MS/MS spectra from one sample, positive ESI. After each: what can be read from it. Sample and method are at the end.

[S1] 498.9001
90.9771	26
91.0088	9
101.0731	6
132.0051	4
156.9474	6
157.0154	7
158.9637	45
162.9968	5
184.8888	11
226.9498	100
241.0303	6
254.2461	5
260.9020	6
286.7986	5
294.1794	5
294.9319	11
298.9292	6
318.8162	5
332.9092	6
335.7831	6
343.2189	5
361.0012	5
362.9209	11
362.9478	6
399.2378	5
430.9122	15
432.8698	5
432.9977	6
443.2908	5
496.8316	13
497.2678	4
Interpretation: Likely inorganic or metal-containing ion. Confidence 0.80. tR 9.7 min.

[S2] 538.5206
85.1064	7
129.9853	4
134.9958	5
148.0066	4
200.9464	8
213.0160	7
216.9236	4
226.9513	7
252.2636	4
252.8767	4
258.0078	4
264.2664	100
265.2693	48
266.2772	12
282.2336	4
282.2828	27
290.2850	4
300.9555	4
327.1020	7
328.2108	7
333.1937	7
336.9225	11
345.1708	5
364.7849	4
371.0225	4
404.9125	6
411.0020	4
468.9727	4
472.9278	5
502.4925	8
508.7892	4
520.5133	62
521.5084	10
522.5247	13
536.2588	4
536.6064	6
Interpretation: Likely formula C34H67NO3 ([M+H]+, ion C34H68NO3+). A better scan would help confirm this. Confidence 0.80. tR 9.7 min.
Assigned peaks: 520.5133 = C34H66NO2+ | 502.4925 = C34H64NO+ | 290.2850 = C20H36N+ | 264.2664 = C18H34N+

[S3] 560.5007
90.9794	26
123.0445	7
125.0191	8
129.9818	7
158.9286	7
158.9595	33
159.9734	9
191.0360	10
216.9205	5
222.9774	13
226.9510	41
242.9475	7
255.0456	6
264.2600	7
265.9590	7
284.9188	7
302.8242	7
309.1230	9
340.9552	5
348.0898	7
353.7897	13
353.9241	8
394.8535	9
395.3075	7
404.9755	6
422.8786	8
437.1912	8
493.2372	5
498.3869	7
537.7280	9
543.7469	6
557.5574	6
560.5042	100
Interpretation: Ion formula probably C36H66NO3+. A better scan would help confirm this. tR 9.7 min.

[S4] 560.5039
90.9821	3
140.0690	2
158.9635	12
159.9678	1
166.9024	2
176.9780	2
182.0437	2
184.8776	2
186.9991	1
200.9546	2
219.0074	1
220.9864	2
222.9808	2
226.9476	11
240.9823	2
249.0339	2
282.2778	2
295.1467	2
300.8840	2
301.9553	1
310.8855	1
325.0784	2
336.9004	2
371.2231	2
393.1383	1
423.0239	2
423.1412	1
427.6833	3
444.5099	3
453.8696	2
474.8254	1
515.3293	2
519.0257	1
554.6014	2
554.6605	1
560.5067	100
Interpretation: Ion formula probably C36H66NO3+. A better scan would help confirm this. tR 9.7 min.

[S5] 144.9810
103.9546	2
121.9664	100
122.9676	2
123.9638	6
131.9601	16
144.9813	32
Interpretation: Likely inorganic or metal-containing ion. Confidence 0.80. tR 9.8 min.

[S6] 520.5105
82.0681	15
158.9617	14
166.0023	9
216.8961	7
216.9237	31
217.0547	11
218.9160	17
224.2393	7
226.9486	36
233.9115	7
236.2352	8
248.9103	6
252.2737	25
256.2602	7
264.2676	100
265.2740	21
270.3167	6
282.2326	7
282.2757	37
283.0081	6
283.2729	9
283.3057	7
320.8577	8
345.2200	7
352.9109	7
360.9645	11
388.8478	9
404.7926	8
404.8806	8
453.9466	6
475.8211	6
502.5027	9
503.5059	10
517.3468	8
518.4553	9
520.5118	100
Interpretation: Ion formula C34H66NO2+; adduct and structure open. tR 9.8 min.

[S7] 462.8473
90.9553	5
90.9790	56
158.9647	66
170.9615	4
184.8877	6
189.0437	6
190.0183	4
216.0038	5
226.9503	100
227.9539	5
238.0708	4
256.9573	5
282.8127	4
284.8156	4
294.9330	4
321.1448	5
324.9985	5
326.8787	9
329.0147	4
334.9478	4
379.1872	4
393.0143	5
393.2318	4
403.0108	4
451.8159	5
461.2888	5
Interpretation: Likely inorganic or metal-containing ion. A better scan would help confirm this. Confidence 0.73. tR 9.8 min.

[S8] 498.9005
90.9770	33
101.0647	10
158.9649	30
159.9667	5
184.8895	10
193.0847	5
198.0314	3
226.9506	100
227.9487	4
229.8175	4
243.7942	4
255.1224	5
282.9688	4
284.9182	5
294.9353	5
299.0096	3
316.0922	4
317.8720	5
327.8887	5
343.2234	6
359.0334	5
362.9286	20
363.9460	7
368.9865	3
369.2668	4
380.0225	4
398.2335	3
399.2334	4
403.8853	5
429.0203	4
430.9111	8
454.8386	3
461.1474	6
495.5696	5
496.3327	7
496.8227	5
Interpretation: Likely inorganic or metal-containing ion. Confidence 0.80. tR 9.8 min.

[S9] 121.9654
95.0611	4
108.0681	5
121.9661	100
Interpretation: Likely inorganic or metal-containing ion. A better scan would help confirm this. Confidence 0.72. tR 9.8 min.

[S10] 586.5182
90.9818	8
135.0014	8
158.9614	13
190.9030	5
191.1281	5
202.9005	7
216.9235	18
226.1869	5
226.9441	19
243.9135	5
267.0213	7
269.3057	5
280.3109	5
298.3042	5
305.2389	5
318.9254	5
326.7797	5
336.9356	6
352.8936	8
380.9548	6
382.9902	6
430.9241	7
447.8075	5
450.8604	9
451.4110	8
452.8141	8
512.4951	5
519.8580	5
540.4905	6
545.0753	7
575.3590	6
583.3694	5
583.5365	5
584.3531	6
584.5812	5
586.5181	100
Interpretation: Ion formula C36H69NNaO3+; adduct and structure open. Another ion of the same compound would help confirm this. tR 9.8 min.

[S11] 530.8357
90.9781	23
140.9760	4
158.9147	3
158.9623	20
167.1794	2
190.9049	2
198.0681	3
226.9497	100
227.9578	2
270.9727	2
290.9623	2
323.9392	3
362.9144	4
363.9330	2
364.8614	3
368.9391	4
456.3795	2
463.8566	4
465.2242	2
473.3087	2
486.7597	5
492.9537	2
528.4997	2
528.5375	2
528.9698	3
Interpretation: Likely inorganic or metal-containing ion. Confidence 0.80. tR 9.8 min.

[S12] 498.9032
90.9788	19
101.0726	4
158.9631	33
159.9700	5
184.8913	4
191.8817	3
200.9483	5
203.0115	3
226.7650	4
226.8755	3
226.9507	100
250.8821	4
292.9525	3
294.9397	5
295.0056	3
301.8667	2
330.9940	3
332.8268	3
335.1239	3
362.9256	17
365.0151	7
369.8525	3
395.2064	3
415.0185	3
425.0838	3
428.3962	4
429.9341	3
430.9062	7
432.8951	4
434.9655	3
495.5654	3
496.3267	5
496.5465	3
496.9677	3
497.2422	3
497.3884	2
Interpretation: Likely inorganic or metal-containing ion. Confidence 0.80. tR 9.8 min.

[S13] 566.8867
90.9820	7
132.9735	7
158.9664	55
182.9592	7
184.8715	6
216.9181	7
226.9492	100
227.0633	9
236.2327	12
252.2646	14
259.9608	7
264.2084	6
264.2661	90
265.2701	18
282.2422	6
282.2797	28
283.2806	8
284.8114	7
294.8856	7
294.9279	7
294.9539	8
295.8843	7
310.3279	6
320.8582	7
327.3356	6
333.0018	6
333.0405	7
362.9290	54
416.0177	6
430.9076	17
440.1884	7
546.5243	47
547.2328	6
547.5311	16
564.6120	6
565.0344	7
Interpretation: Likely inorganic or metal-containing ion. A better scan would help confirm this. Confidence 0.74. tR 9.8 min.

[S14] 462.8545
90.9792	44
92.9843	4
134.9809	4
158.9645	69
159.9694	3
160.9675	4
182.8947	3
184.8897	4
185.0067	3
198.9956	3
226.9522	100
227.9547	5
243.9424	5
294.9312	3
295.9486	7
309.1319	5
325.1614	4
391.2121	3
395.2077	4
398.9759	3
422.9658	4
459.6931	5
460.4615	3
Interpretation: Likely inorganic or metal-containing ion. Confidence 0.80. tR 9.8 min.

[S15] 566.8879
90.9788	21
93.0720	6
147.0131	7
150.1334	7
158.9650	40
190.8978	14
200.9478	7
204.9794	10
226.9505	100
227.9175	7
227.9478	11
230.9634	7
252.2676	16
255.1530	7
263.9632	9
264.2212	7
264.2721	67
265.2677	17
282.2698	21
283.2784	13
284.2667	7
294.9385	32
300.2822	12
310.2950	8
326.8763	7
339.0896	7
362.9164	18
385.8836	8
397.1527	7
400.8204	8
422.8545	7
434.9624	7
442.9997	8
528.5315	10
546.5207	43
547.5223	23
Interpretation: Likely inorganic or metal-containing ion. A better scan would help confirm this. Confidence 0.72. tR 9.8 min.

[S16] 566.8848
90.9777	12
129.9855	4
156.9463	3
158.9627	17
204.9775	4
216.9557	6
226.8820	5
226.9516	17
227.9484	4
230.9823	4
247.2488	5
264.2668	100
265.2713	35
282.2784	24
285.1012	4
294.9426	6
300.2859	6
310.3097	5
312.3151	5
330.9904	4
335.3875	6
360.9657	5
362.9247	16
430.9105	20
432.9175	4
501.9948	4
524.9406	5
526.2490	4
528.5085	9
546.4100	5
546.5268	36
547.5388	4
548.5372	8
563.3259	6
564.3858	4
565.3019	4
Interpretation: Likely inorganic or metal-containing ion. A better scan would help confirm this. Confidence 0.69. tR 9.8 min.

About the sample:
Sample origin: Homo sapiens
MS platform: impact
Material: feces
Time: day 6
Method: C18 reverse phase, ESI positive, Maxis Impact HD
Extract: ethanol-water (9:1)
Clinical group: healthy
Data set: Malawi Legume Study
